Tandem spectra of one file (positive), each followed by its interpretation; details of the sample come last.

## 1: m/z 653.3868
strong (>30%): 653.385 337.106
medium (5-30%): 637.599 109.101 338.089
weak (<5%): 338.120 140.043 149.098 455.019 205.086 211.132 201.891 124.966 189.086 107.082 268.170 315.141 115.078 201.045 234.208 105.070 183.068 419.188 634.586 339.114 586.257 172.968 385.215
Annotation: Ion formula probably C35H57O11+. A better scan would help confirm this. (p = 0.63). Retention 553 s.
Peak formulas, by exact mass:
  105.070 C8H9+
  109.101 C8H13+
  205.086 C12H13O3+
  211.132 C12H19O3+
  315.141 C22H19O2+
  337.106 C20H17O5+
  653.385 C35H57O11+ precursor

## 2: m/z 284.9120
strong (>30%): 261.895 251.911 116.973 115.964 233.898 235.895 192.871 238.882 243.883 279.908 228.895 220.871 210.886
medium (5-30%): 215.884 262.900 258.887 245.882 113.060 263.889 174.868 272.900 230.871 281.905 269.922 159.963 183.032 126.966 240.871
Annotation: Likely inorganic or metal-containing ion. A better scan would help confirm this. (p = 0.78). Retention 554 s.

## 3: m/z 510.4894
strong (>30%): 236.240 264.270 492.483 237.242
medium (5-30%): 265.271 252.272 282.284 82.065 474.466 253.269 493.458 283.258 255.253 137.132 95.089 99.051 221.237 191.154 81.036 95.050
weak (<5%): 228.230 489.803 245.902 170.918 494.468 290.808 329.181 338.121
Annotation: Likely the lipid Cer 32:1;O2 (C32H63NO3, [M+H]+). (p = 0.75). Retention 554 s.
Peak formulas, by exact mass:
  82.065 C5H8N+
  95.050 C6H7O+
  137.132 C10H17+
  236.240 C16H30N+
  264.270 C18H34N+
  474.466 C32H60NO+ (loss of 2 H2O)
  492.483 C32H62NO2+ (loss of H2O)

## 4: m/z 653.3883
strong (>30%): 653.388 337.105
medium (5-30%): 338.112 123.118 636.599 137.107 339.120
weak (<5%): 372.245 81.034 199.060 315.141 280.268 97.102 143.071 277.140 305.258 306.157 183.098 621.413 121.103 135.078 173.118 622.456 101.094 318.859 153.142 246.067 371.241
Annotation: Ion formula probably C35H57O11+. A better scan would help confirm this. Retention 554 s.

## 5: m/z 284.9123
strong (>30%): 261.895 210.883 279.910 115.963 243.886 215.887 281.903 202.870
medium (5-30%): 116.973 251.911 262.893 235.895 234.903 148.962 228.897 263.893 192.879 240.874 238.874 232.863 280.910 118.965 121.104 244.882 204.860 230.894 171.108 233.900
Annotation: Likely inorganic or metal-containing ion. A better scan would help confirm this. (p = 0.78). Retention 555 s.

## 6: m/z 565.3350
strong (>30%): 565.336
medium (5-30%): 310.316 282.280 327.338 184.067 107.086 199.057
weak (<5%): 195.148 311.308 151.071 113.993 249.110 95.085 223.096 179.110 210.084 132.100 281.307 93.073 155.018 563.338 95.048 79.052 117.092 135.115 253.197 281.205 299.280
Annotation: Fragments with one fitting formula: 117.092 C6H13O2+, 107.086 C8H11+. Retention 556 s.

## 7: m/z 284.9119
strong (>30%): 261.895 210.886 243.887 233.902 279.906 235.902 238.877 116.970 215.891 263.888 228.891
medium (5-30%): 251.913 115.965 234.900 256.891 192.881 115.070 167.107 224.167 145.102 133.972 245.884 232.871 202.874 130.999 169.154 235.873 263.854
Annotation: Likely inorganic or metal-containing ion. A better scan would help confirm this. (p = 0.78). Retention 557 s.

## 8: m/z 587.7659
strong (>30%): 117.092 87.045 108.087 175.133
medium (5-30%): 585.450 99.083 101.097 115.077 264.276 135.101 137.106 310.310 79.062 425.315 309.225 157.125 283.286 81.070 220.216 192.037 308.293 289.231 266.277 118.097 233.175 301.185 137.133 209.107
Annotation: Fragments with one fitting formula: 137.133 C10H17+, 135.101 C6H15O3+, 115.077 C6H11O2+, 87.045 C4H7O2+. Retention 559 s.

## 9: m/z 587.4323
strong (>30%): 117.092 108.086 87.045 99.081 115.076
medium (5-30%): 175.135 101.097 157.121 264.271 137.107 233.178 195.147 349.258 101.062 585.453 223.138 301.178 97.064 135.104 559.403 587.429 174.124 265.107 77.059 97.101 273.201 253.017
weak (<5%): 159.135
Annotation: Fragments with one fitting formula: 117.092 C6H13O2+, 97.101 C7H13+, 87.045 C4H7O2+, 77.059 C3H9O2+. Retention 560 s.

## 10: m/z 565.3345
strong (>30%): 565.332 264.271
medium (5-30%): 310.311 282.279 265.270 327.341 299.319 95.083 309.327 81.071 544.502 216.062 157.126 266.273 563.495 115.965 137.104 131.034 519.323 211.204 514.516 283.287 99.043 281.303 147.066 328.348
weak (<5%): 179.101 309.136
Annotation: Fragments with one fitting formula: 81.071 C6H9+. Retention 562 s.

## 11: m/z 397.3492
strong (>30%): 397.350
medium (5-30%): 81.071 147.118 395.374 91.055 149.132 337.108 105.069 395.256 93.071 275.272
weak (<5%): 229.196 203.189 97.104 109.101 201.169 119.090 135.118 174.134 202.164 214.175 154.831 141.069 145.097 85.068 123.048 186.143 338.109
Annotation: Ion formula probably C28H45O+. Retention 562 s.

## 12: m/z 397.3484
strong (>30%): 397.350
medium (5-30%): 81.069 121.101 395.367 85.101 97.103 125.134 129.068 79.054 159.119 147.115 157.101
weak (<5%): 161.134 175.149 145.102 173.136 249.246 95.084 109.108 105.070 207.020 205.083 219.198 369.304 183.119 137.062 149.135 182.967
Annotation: Ion formula probably C28H45O+. Retention 563 s.

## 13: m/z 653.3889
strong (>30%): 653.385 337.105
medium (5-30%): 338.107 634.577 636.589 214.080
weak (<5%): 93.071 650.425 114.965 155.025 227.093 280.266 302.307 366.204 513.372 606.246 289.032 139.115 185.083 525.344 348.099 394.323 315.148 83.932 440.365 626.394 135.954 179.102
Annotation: Ion formula probably C35H57O11+. A better scan would help confirm this. (p = 0.77). Retention 563 s.
Peak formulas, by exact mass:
  93.071 C7H9+
  185.083 C9H13O4+
  227.093 C11H15O5+
  337.105 C20H17O5+
  525.344 C29H49O8+
  653.385 C35H57O11+ precursor

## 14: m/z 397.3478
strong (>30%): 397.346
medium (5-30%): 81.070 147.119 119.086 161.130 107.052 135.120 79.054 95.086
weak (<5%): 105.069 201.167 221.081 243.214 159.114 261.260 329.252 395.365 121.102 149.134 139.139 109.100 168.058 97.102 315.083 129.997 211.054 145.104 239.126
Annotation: Ion formula probably C28H45O+. Retention 564 s.

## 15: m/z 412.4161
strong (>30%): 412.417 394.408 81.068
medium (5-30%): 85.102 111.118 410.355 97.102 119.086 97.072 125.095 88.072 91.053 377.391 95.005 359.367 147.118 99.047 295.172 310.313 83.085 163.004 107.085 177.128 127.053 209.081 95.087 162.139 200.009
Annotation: Ion formula probably C26H54NO2+. Retention 565 s.

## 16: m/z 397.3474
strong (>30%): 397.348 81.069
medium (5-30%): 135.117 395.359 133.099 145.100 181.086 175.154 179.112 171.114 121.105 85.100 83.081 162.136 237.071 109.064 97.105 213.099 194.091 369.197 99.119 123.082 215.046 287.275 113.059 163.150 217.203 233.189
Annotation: Ion formula probably C28H45O+. Retention 565 s.

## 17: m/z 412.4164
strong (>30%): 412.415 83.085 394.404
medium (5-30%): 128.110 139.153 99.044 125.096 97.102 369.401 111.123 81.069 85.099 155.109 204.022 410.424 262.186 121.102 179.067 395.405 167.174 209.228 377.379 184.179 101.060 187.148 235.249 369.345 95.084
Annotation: Ion formula probably C26H54NO2+. Retention 566 s.

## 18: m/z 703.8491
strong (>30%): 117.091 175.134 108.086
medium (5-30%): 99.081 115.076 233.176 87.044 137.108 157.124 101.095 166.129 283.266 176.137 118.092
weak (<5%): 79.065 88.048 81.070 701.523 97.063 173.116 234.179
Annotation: Fragments with one fitting formula: 137.108 C8H13N2+, 87.044 C4H7O2+. Retention 569 s.

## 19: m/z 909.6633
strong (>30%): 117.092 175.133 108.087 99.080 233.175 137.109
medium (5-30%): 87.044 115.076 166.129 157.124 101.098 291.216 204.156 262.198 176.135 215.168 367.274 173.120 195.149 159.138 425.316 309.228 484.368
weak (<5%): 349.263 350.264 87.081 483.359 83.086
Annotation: Fragments with one fitting formula: 157.124 C9H17O2+, 137.109 C8H13N2+, 87.044 C4H7O2+. Retention 570 s.

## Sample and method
Species: Homo sapiens
Mass spectrometer: maXis
Preparation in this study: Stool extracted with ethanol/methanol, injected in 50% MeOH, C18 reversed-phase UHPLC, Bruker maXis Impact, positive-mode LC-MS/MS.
Recent antibiotic use: <1 month
Extract: ethanol extraction
Clinical group: rotavirus vaccine non-responder
Material: stool
Project: CMI - UVA Fecal Metabolomics 10.11.2018
Accession: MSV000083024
